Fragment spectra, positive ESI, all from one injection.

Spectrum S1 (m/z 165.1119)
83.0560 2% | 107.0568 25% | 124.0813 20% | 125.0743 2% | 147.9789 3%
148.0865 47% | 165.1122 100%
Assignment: Ion formula C8H13N4+; adduct and structure open. A better scan would help confirm this. Elutes at 14.6 min.
Assigned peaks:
- 165.1122 = C8H13N4+ precursor
- 148.0865 = C8H10N3+ (NH3 lost)
Chance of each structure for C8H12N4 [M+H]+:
- N'-(2,6-dimethylpyrimidin-4-yl)ethanimidamide, CC(N)=Nc1cc(C)nc(C)n1, p=0.05
- CC1=NC(C)=NC(C)=NC(C)=N1 (in silico), p=0.05
- N'-(4,6-dimethylpyrimidin-2-yl)ethanimidamide, CC(N)=Nc1nc(C)cc(C)n1, p=0.05
- not listed, p=0.85

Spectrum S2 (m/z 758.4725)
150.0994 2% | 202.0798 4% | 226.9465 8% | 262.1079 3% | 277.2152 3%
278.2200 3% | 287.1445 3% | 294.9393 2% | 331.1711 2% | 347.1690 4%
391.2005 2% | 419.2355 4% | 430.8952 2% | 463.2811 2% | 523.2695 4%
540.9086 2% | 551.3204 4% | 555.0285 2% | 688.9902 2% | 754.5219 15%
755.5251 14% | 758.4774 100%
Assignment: Ion formula C32H72NO18+; adduct and structure open. This ion alone may not settle the call. Elutes at 14.6 min.

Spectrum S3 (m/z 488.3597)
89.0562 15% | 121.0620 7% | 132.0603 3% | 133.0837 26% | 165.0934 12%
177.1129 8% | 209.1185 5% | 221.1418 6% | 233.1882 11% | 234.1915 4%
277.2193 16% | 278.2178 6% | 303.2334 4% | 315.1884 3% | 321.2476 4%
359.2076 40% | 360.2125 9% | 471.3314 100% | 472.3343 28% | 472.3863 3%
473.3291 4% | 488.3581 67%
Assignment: Likely CC(C)(C)CC(C)(C)c1ccc(OCCOCCOCCOCCOCCOCCO)cc1 (C26H46O7, [M+NH4]+). Elutes at 14.6 min.
Assigned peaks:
- 488.3581 = C26H50NO7+ precursor
- 471.3314 = C26H47O7+ (NH3 lost)
- 359.2076 = C18H31O7+
- 233.1882 = C16H25O+
Chance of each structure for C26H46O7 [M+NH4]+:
- CC(C)(C)CC(C)(C)c1ccc(OCCOCCOCCOCCOCCOCCO)cc1, p=0.75
- not listed, p=0.25

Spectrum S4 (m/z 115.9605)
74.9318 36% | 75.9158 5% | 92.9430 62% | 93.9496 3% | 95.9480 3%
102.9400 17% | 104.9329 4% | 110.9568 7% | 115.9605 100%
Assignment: Reads as inorganic or metal-containing ion. Elutes at 14.7 min.

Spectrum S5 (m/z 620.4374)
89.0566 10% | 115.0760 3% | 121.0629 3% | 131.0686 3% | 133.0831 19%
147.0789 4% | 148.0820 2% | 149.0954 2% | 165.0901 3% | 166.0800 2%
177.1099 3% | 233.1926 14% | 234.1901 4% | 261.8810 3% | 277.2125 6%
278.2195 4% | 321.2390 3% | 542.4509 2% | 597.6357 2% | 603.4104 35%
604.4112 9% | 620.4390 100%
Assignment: Tentatively Igepal CA, CC(C)(C)CC(C)(C)c1ccc(OCCOCCOCCOCCOCCOCCOCCOCCOCCO)cc1 (C32H58O10, [M+NH4]+). Elutes at 14.7 min.

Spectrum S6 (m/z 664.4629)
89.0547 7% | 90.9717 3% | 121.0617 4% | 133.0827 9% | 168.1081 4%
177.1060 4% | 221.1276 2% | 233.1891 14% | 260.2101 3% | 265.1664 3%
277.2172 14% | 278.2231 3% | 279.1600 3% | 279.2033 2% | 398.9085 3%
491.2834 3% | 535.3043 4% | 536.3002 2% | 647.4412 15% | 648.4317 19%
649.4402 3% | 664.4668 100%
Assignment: Best ion formula, uncertain: C34H66NO11+. Elutes at 14.7 min.

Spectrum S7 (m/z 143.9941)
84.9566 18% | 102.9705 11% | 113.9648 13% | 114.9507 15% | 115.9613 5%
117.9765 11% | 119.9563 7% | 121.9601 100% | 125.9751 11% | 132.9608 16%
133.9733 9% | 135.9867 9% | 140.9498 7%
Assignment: Reads as inorganic or metal-containing ion. A better scan would help confirm this. Elutes at 14.7 min.

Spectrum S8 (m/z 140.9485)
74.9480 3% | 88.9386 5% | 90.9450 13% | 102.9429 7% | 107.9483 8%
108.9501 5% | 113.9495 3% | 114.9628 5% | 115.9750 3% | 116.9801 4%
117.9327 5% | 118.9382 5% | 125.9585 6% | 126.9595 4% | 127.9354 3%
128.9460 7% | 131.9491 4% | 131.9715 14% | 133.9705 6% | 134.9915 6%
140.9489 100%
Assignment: Reads as inorganic or metal-containing ion. A better scan would help confirm this. Elutes at 14.8 min.

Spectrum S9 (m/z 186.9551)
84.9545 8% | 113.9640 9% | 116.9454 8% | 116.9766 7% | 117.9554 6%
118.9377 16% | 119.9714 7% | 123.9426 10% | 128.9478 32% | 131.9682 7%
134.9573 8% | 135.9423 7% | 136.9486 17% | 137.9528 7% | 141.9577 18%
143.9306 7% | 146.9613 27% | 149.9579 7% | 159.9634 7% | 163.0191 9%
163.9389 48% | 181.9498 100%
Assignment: Reads as inorganic or metal-containing ion. A better scan would help confirm this. Elutes at 14.8 min.

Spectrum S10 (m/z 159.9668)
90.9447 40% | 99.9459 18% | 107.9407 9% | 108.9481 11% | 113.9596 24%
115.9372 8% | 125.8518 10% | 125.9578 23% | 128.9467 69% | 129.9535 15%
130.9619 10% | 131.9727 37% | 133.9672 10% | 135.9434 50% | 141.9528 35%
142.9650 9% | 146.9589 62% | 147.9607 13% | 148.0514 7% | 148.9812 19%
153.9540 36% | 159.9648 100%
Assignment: Reads as inorganic or metal-containing ion. A better scan would help confirm this. Elutes at 14.9 min.

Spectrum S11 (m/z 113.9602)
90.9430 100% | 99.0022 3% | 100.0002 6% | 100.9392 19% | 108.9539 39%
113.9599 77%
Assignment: Reads as inorganic or metal-containing ion. Elutes at 14.9 min.

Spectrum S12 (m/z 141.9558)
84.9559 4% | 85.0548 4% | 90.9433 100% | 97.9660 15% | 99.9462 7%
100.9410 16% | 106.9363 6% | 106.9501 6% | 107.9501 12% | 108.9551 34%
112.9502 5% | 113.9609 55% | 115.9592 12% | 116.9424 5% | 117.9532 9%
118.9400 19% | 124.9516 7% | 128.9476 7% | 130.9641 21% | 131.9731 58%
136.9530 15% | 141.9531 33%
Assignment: Reads as inorganic or metal-containing ion. Elutes at 14.9 min.

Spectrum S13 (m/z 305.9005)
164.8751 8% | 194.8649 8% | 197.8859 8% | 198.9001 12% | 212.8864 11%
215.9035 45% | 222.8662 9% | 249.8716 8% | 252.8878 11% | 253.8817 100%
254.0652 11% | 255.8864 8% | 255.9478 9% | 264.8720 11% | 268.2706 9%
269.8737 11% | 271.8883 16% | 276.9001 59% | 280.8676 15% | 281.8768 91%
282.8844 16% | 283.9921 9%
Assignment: Reads as inorganic or metal-containing ion. A better scan would help confirm this. Elutes at 14.9 min.

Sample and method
Species: Citrus sinensis
Instrument: maXis 4G
Extract: ethanol (100%)
Material: leaf
Data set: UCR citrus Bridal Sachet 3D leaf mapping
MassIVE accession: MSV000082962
